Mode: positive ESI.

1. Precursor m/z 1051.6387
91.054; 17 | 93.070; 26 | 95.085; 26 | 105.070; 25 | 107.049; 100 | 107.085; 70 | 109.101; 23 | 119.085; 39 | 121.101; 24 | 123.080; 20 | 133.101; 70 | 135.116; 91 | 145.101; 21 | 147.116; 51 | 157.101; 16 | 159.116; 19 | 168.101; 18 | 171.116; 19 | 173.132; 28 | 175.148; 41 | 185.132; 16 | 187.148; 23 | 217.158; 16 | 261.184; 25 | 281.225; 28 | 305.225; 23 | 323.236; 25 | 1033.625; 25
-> Small ions: 173.132 C13H17+, 171.116 C13H15+, 159.116 C12H15+, 157.101 C12H13+, 145.101 C11H13+, 135.116 C10H15+, 123.080 C8H11O+, 119.085 C9H11+, 109.101 C8H13+, 107.085 C8H11+, 107.049 C7H7O+, 105.070 C8H9+, 95.085 C7H11+, 93.070 C7H9+, 91.054 C7H7+. Possible markers: 91.054 (benzyl or tropylium). RT = 8.3 min

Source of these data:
Source: Alternaria
Instrument: Q Exactive
Preparation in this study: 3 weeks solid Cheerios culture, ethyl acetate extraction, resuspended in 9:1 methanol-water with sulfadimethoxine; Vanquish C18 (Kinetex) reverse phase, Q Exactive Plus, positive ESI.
Run details: time: 3 weeks; material: fungal culture extract; method: C18 reverse phase, positive ESI, Q Exactive; extract: ethyl acetate
Project: Chemical and Genetic Fungal Diversity
Keywords: LCMS, ALTERNARIA
